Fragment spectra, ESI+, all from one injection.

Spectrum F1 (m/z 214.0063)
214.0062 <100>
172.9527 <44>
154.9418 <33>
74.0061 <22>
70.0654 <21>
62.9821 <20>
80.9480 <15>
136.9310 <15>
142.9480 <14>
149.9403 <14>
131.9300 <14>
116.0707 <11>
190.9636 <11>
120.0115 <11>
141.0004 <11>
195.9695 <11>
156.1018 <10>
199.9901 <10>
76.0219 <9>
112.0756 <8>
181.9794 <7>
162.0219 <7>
Mass differences fit CH4O to 181.9794. tR 0.3 min.

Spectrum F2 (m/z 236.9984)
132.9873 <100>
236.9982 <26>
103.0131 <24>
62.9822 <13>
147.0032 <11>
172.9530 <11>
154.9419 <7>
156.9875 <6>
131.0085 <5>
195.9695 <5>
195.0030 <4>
Likely inorganic or metal-containing ion. tR 0.3 min.

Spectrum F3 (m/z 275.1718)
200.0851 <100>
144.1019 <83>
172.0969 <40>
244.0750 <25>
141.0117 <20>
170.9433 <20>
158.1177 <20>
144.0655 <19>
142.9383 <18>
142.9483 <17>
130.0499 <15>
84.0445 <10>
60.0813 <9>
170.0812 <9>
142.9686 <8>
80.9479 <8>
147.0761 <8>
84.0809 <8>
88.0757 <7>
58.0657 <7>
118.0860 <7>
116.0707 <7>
Low-mass fragments fit 172.0969 C8H14NO3+, 170.0812 C8H12NO3+, 158.1177 C8H16NO2+, 147.0761 C5H11N2O3+, 144.1019 C7H14NO2+, 144.0655 C6H10NO3+, 130.0499 C5H8NO3+, 118.0860 C5H12NO2+, 116.0707 C5H10NO2+, 88.0757 C4H10NO+, 84.0809 C5H10N+, 84.0445 C4H6NO+, 60.0813 C3H10N+, 58.0657 C3H8N+. tR 0.3 min.

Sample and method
Sample origin: Mus musculus
Acquired on: Q Exactive
This injection: material: serum; treatment: control (no sleep deprivation); method: C18 reverse phase, positive mode, Q Exactive; extract: methanol-water (4:1); health: healthy; strain: C57BL/6N
Dataset: ONR Primary - plasma
